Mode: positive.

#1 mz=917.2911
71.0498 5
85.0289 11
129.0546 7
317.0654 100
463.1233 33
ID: Tentatively COc1cc(-c2oc3cc(OC4OC(C)C(O)C(O)C4O)cc(O)c3c(=O)c2OC2OC(COC3OC(C)C(O)C(O)C3O)C(O)C(O)C2OC2OC(C)C(O)C(O)C2O)ccc1O or a related isomer (C40H52O24, [M+H]+). Class: Flavonoids. Eluted at 3.8 min.
Annotated peaks: 71.0498: C4H7O+ | 85.0289: C4H5O2+ | 129.0546: C6H9O3+ | 317.0654: C16H13O7+ | 463.1233: C22H23O11+

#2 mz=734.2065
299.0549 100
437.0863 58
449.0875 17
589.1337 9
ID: Ranked ion formulas (unconfirmed): C37H36NO15+ (80% of fragment height). Eluted at 4.4 min.

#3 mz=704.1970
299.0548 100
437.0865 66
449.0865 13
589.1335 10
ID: Ranked ion formulas (unconfirmed): C36H34NO14+ (100% of fragment height). Under C36H34NO14+: fragment formulas: 589.1335 C31H25O12+, 449.0865 C24H17O9+, 437.0865 C23H17O9+, 299.0548 C16H11O6+. Eluted at 4.4 min.

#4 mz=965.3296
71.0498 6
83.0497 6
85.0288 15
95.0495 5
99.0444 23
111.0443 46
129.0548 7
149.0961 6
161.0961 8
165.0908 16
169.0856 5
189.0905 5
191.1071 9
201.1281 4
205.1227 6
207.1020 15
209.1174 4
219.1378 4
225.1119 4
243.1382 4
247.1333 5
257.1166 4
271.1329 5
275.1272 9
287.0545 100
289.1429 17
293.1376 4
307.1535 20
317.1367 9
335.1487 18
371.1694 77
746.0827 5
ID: Small ions: 129.0548 C6H9O3+, 111.0443 C6H7O2+, 99.0444 C5H7O2+, 85.0288 C4H5O2+, 83.0497 C5H7O+, 71.0498 C4H7O+. Eluted at 5.1 min.

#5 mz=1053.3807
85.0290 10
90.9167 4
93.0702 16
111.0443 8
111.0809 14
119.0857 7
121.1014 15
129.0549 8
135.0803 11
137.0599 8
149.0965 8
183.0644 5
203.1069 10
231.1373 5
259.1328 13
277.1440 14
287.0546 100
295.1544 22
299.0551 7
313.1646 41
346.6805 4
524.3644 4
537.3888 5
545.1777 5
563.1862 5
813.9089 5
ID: Small ions: 149.0965 C10H13O+, 129.0549 C6H9O3+, 121.1014 C9H13+, 119.0857 C9H11+, 111.0809 C7H11O+, 111.0443 C6H7O2+, 93.0702 C7H9+, 85.0290 C4H5O2+. Eluted at 5.1 min.

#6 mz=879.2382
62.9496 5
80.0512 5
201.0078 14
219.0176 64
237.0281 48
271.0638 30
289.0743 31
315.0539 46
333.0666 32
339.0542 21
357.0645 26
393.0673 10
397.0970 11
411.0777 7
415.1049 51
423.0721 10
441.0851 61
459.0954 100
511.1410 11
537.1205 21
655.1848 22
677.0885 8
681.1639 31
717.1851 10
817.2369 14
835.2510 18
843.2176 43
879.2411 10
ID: Precursor loses 2 H2O to 843.2176, CO2 to 835.2510. Eluted at 5.3 min.

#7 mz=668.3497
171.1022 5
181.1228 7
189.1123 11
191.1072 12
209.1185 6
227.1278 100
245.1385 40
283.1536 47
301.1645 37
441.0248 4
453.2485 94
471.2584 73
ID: Best ion formula, uncertain: C30H54NO15+. A better scan would help confirm this. Eluted at 5.7 min.
Annotated peaks: 171.1022: C9H15O3+ | 181.1228: C11H17O2+ | 189.1123: C9H17O4+ | 191.1072: C12H15O2+ | 209.1185: C12H17O3+ | 227.1278: C12H19O4+ | 245.1385: C12H21O5+ | 283.1536: C15H23O5+ | 301.1645: C15H25O6+ | 471.2584: C24H39O9+ (C6H15NO6 lost)

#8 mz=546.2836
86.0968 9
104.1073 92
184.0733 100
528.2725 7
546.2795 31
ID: A weak lead: LPC 18:5;O2, C26H44NO9P, [M+H]+. Eluted at 5.8 min.
Annotated peaks: 86.0968: C5H12N+ | 104.1073: C5H14NO+ | 184.0733: C5H15NO4P+ | 528.2725: C26H43NO8P+ (H2O lost) | 546.2795: C26H45NO9P+ precursor

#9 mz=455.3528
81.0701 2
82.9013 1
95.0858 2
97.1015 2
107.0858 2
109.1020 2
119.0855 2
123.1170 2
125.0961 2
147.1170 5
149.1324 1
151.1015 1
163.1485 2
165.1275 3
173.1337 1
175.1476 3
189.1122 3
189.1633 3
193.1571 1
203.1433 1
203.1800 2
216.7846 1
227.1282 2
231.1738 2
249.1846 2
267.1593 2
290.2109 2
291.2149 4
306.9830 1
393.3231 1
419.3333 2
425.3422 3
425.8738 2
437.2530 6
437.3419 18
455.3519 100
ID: Best ion formula, uncertain: C30H47O3+. Eluted at 5.9 min.
Annotated peaks: 81.0701: C6H9+ | 95.0858: C7H11+ | 97.1015: C7H13+ | 107.0858: C8H11+ | 109.1020: C8H13+ | 119.0855: C9H11+ | 123.1170: C9H15+ | 125.0961: C8H13O+ | 147.1170: C11H15+ | 149.1324: C11H17+ | 163.1485: C12H19+ | 165.1275: C11H17O+ | 173.1337: C13H17+ | 175.1476: C13H19+ | 189.1633: C14H21+ | 203.1433: C14H19O+ | 203.1800: C15H23+ | 249.1846: C16H25O2+ | 419.3333: C30H43O+ (2 H2O lost) | 425.3422: C29H45O2+ (CH2O lost) | 437.3419: C30H45O2+ (H2O lost) | 455.3519: C30H47O3+ precursor

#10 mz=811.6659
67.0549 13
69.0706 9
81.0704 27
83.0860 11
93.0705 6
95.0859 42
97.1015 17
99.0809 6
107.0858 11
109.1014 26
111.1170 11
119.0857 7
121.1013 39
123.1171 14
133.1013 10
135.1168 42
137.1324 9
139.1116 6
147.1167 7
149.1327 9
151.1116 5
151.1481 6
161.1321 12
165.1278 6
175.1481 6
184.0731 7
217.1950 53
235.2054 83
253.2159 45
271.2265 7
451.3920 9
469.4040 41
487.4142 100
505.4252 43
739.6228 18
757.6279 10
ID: Small ions: 165.1278 C11H17O+, 151.1481 C11H19+, 149.1327 C11H17+, 147.1167 C11H15+, 137.1324 C10H17+, 135.1168 C10H15+, 133.1013 C10H13+, 123.1171 C9H15+, 121.1013 C9H13+, 119.0857 C9H11+, 111.1170 C8H15+, 109.1014 C8H13+, 107.0858 C8H11+, 99.0809 C6H11O+, 97.1015 C7H13+, 95.0859 C7H11+, 93.0705 C7H9+, 83.0860 C6H11+, 81.0704 C6H9+, 69.0706 C5H9+, 67.0549 C5H7+. Eluted at 7.7 min.

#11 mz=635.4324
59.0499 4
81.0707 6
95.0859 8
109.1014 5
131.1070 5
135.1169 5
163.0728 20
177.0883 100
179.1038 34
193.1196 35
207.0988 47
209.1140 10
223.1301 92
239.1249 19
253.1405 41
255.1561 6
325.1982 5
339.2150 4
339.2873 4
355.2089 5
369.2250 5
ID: Small ions: 109.1014 C8H13+, 95.0859 C7H11+, 81.0707 C6H9+. Eluted at 8.4 min.

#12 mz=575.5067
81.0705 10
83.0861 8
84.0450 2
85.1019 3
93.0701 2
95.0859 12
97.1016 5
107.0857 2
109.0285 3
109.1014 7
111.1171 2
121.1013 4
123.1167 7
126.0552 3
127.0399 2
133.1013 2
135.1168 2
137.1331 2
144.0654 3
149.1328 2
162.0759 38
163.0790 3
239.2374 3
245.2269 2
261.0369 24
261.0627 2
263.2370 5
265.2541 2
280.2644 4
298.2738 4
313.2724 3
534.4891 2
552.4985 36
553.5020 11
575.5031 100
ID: Small ions: 149.1328 C11H17+, 144.0654 C6H10NO3+, 137.1331 C10H17+, 135.1168 C10H15+, 133.1013 C10H13+, 126.0552 C6H8NO2+, 123.1167 C9H15+, 121.1013 C9H13+, 111.1171 C8H15+, 109.1014 C8H13+, 109.0285 C6H5O2+, 97.1016 C7H13+, 95.0859 C7H11+, 93.0701 C7H9+, 85.1019 C6H13+, 84.0450 C4H6NO+, 83.0861 C6H11+, 81.0705 C6H9+. Eluted at 8.5 min.

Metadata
Sample origin: Amorpha fruticosa
Instrument: Orbitrap Fusion
Setting: botanical garden, adult live plants
Data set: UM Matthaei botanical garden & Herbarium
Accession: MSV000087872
